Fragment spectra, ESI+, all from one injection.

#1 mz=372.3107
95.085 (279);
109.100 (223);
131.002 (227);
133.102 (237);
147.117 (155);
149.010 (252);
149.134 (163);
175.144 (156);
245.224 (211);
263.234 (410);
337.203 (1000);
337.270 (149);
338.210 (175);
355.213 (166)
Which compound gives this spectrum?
Best ion formula, uncertain: C21H42NO4+. This ion alone may not settle the call. Retention 489 s.

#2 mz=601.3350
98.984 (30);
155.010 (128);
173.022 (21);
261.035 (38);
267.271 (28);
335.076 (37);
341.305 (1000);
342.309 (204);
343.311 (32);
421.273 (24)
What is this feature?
Likely the lipid LPI 18:0 (C27H53O12P, [M+H]+). (p = 0.78). Retention 442 s.
Annotated peaks: 155.010 C3H8O5P+; 341.305 C21H41O3+

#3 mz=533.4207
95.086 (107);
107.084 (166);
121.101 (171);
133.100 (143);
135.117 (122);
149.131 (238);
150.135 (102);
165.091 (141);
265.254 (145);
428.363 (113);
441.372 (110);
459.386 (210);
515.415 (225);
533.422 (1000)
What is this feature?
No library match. No formula scored well. Fragments with one fitting formula: 135.117 C10H15+, 121.101 C9H13+, 95.086 C7H11+. Retention 570 s.

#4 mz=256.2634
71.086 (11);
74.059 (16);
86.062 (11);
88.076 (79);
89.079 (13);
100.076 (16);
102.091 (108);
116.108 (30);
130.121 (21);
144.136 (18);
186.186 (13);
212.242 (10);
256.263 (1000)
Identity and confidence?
Likely Palmitamide, CCCCCCCCCCCCCCCC(N)=O or a close isomer (C16H33NO, [M+H]+). Likely class: Fatty Acyls. (p = 0.74). Retention 499 s.
Annotated peaks: 71.086 C5H11+; 74.059 C3H8NO+; 88.076 C4H10NO+; 100.076 C5H10NO+; 102.091 C5H12NO+; 130.121 C7H16NO+; 144.136 C8H18NO+; 186.186 C11H24NO+ loss of C5H10; 256.263 C16H34NO+ (precursor)
Chance of each structure for C16H33NO [M+H]+: Palmitamide, CCCCCCCCCCCCCCCC(N)=O, p=74%; something else, p=26%

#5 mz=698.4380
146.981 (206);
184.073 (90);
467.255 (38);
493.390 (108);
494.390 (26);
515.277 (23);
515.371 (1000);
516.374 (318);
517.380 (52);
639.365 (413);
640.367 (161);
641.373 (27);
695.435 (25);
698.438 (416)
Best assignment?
Best ion formula, uncertain: C35H66NNaO9P+. Retention 486 s.
Annotated peaks: 146.981 C2H5NaO4P+; 639.365 C32H57NaO9P+ loss of C3H9N; 698.438 C35H66NNaO9P+ (precursor)

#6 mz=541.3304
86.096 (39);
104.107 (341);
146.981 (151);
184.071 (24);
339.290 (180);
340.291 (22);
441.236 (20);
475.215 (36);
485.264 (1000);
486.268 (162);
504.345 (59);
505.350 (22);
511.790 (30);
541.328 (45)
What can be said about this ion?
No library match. No formula scored well. Mass differences fit C4H8 to 485.264. Fragments with one fitting formula: 104.107 C5H14NO+. Retention 432 s.

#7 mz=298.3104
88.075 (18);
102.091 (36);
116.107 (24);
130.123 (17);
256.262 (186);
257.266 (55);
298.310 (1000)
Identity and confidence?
C19H40NO+; most likely C19H39NO as [M+H]+. No structure assigned. Likely class: Fatty Acyls. (p = 0.99). Retention 555 s.
Annotated peaks: 88.075 C4H10NO+; 102.091 C5H12NO+; 116.107 C6H14NO+; 130.123 C7H16NO+; 256.262 C16H34NO+ loss of C3H6; 298.310 C19H40NO+ (precursor)
Chance of each structure for C19H39NO [M+H]+: Hexadecanoic acid propylamide, CCCCCCCCCCCCCCCC(=O)NCCC, p=15%; Palmitoylisopropylamide, CCCCCCCCCCCCCCCC(=O)NC(C)C, p=9%; something else, p=76%

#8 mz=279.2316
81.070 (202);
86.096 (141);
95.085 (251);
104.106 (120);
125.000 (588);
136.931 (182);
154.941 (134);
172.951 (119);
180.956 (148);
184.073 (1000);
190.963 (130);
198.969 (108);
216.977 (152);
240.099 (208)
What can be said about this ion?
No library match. No formula scored well. Fragments with one fitting formula: 95.085 C7H11+, 86.096 C5H12N+, 81.070 C6H9+. Retention 425 s.

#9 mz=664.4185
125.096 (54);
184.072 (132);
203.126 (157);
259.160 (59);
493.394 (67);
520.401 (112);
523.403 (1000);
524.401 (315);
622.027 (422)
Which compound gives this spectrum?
The ion is C33H63NO10P+. Retention 497 s.

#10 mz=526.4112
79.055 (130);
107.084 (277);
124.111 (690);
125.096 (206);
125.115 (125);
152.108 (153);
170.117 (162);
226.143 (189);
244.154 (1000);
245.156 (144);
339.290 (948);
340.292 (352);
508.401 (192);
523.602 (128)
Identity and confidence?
C30H56NO6+; most likely C30H55NO6 as [M+H]+. No structure assigned. (p = 0.84). Retention 560 s.
Annotated peaks: 79.055 C6H7+; 107.084 C8H11+; 124.111 C8H14N+; 125.096 C8H13O+; 152.108 C9H14NO+; 170.117 C9H16NO2+; 226.143 C12H20NO3+; 244.154 C12H22NO4+; 339.290 C21H39O3+; 508.401 C30H54NO5+ loss of H2O

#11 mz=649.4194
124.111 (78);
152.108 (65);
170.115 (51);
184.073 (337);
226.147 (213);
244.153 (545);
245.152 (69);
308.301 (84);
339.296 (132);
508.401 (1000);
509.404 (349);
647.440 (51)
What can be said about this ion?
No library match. No formula scored well. Mass differences fit C2H8NO4P to 508.401. Fragments with one fitting formula: 152.108 C9H14NO+. Retention 466 s.

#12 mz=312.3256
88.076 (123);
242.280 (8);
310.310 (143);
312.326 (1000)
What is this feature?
C20H42NO+; most likely C20H41NO as [M+H]+. No structure assigned. Retention 565 s.

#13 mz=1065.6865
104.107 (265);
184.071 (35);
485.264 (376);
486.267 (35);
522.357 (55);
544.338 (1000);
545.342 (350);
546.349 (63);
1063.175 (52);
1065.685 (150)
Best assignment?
The ion is C52H104N2NaO14P2+. Much of the strong signal is not assigned to this ion. Retention 433 s.

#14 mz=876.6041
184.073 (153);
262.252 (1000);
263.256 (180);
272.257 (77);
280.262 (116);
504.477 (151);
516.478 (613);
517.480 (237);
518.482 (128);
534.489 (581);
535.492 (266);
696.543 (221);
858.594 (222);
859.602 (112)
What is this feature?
Tentatively the lipid Hex2Cer 34:2;O3 (C46H85NO14, [M+H]+). (p = 0.51). Retention 566 s.
Annotated peaks: 262.252 C18H32N+; 272.257 C16H34NO2+; 280.262 C18H34NO+; 504.477 C33H62NO2+; 516.478 C34H62NO2+; 534.489 C34H64NO3+; 696.543 C40H74NO8+; 858.594 C46H84NO13+ loss of H2O

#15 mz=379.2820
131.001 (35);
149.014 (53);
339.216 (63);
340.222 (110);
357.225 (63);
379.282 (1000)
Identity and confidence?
The ion is C21H40NaO4+. This ion alone may not settle the call. Retention 517 s.

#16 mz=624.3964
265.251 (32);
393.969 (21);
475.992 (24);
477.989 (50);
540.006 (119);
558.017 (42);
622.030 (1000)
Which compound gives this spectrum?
The ion is C30H58NO12+. This ion alone may not settle the call. Much of the strong signal is not assigned to this ion. Retention 439 s.

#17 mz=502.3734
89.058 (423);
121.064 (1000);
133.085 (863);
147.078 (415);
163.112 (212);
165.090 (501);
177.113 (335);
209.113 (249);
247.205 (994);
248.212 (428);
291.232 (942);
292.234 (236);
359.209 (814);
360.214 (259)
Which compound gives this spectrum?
[M+NH4]+ of C27H48O7; a weak lead is CCCCCCCCCc1ccc(OCCOCCOCCOCCOCCOCCO)cc1 or something close to it. (p = 0.51). Retention 459 s.
Annotated peaks: 121.064 C8H9O+; 163.112 C11H15O+; 165.090 C10H13O2+; 247.205 C17H27O+
Chance of each structure for C27H48O7 [M+NH4]+: CCCCCCCCCc1ccc(OCCOCCOCCOCCOCCOCCO)cc1, p=37%; CCCCCCC(C)(C)c1ccc(OCCOCCOCCOCCOCCOCCO)cc1, p=29%; CCC(C)CCC(CC)c1ccc(OCCOCCOCCOCCOCCOCCO)cc1, p=4%; something else, p=30%

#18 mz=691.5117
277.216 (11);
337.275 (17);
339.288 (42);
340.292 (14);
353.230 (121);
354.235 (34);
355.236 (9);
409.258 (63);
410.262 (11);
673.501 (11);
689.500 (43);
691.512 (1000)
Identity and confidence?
Best ion formula, uncertain: C39H72NaO8+. Retention 568 s.
Annotated peaks: 277.216 C18H29O2+; 337.275 C21H37O3+; 673.501 C39H70NaO7+ loss of H2O; 691.512 C39H72NaO8+ (precursor)

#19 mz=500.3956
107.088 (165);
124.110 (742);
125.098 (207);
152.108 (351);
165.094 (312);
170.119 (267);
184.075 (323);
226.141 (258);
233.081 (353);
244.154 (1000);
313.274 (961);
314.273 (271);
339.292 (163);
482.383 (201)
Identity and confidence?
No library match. No formula scored well. Mass differences fit H2O to 482.383. Fragments with one fitting formula: 152.108 C9H14NO+. Retention 557 s.

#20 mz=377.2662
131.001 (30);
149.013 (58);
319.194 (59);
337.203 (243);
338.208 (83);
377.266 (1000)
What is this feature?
The ion is C21H38NaO4+. This ion alone may not settle the call. Retention 488 s.

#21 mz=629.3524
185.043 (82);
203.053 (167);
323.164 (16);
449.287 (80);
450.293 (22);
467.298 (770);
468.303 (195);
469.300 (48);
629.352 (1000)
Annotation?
[M+Na]+ of C30H54O12; a weak lead is CCCCCCCCC=CCCCCCCCC(=O)OCC1OC(OC2(CO)OC(CO)C(O)C2O)C(O)C(O)C1O or something close to it. (p = 0.52). Retention 437 s.
Annotated peaks: 449.287 C24H42NaO6+; 629.352 C30H54NaO12+ (precursor)
Chance of each structure for C30H54O12 [M+Na]+: CCCCCCCCC=CCCCCCCCC(=O)OCC1OC(CO)(OC2OC(CO)C(O)C(O)C2O)C(O)C1O, p=12%; CCCCCCCCC=CCCCCCCCC(=O)OCC1OC(OC2OC(CO)C(O)C(O)C2O)C(O)C(O)C1O, p=6%; CCCCCCCCC=CCCCCCCCC(=O)OC1C(O)C(CO)OC1(CO)OC1OC(CO)C(O)C(O)C1O, p=6%; CCCCCCCCC=CCCCCCCCC(=O)OCC1OC(OC2(CO)OC(CO)C(O)C2O)C(O)C(O)C1O, p=6%; CCCCCCCCC=CCCCCCCCC(=O)OCC1(OC2OC(CO)C(O)C(O)C2O)OC(CO)C(O)C1O, p=4%; something else, p=66%

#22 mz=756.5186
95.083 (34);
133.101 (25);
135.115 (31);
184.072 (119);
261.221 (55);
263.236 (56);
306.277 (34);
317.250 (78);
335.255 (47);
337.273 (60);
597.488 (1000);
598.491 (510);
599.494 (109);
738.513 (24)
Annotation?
Tentatively the lipid PE 36:4;O (C41H74NO9P, [M+H]+). (p = 0.60). Retention 549 s.
Annotated peaks: 184.072 C5H15NO4P+; 261.221 C18H29O+; 263.236 C18H31O+; 335.255 C21H35O3+; 337.273 C21H37O3+; 598.491 C35H69NO4P+

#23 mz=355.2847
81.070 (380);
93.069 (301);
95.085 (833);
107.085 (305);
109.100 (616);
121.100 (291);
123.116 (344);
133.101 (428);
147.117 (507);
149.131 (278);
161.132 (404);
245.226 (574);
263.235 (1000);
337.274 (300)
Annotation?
C21H39O4+; most likely C21H38O4 as [M+H]+. No structure assigned. (p = 0.95). Retention 488 s.
Annotated peaks: 81.070 C6H9+; 93.069 C7H9+; 95.085 C7H11+; 107.085 C8H11+; 109.100 C8H13+; 121.100 C9H13+; 123.116 C9H15+; 133.101 C10H13+; 147.117 C11H15+; 149.131 C11H17+; 161.132 C12H17+; 245.226 C18H29+; 263.235 C18H31O+ loss of C3H8O3; 337.274 C21H37O3+ loss of H2O

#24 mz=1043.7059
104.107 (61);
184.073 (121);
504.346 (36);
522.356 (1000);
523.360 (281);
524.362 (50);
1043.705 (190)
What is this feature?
The ion is C52H105N2O14P2+. Much of the strong signal is not assigned to this ion. Retention 431 s.

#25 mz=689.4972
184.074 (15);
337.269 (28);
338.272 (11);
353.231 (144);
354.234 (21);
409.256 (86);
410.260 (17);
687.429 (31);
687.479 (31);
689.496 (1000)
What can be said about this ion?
Best ion formula, uncertain: C39H70NaO8+. Retention 547 s.
Annotated peaks: 337.269 C19H38NaO3+; 689.496 C39H70NaO8+ (precursor)

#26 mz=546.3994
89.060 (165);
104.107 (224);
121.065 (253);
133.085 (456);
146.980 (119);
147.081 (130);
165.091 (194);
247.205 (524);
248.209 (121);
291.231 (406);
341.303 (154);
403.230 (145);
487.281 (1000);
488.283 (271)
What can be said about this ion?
The ion is C29H56NO8+. (p = 0.95). Retention 459 s.
Annotated peaks: 121.065 C8H9O+; 147.081 C10H11O+; 165.091 C10H13O2+; 247.205 C17H27O+; 291.231 C19H31O2+; 341.303 C21H41O3+; 403.230 C20H35O8+

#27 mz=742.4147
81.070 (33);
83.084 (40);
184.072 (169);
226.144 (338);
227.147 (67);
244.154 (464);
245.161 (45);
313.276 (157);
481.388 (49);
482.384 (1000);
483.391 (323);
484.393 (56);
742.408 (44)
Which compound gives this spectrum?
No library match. Formula candidates: C39H61NNaO11+ (score 0.20, explains 100%); C41H60NO11+ (score 0.17, explains 95%). Retention 446 s.

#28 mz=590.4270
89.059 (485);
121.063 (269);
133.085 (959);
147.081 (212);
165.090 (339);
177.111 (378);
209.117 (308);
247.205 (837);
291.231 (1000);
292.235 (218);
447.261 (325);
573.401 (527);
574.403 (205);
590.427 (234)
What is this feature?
[M+NH4]+ of C31H56O9; a weak lead is CCCCCCCCCc1ccc(OCCOCCOCCOCCOCCOCCOCCOCCO)cc1 or something close to it. (p = 0.52). Retention 457 s.
Annotated peaks: 121.063 C8H9O+; 147.081 C10H11O+; 165.090 C10H13O2+; 209.117 C12H17O3+; 247.205 C17H27O+; 291.231 C19H31O2+; 447.261 C22H39O9+; 573.401 C31H57O9+ loss of NH3; 590.427 C31H60NO9+ (precursor)
Chance of each structure for C31H56O9 [M+NH4]+: CCCCCCC(C)(C)c1ccc(OCCOCCOCCOCCOCCOCCOCCOCCO)cc1, p=19%; CCCCCCCCCc1ccc(OCCOCCOCCOCCOCCOCCOCCOCCO)cc1, p=19%; something else, p=62%

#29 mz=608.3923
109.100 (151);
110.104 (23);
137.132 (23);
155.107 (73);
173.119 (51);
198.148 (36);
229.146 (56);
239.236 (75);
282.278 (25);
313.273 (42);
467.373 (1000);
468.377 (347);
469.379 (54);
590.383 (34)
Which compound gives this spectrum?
Likely the lipid PE 25:1;O (C30H58NO9P, [M+H]+). (p = 0.73). Retention 479 s.
Annotated peaks: 109.100 C8H13+; 155.107 C9H15O2+; 239.236 C16H31O+; 313.273 C19H37O3+; 467.373 C28H51O5+

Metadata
Source given for the study: food metagenome
Instrument: maXis
Preparation in this study: Ethanol extraction of food samples; C18 reversed-phase UHPLC on a Bruker maXis Impact, positive-mode LC-MS/MS.
Sample: method: C18 RP-UHPLC, positive mode, maXis Impact; food group: Almond_butter; extract: ethanol; material: Honey almond butter
Project: GFOP - Food - Plate15 grain
Keywords: Global FoodOmics, GFOP, food, grain, metabolome, microbiome
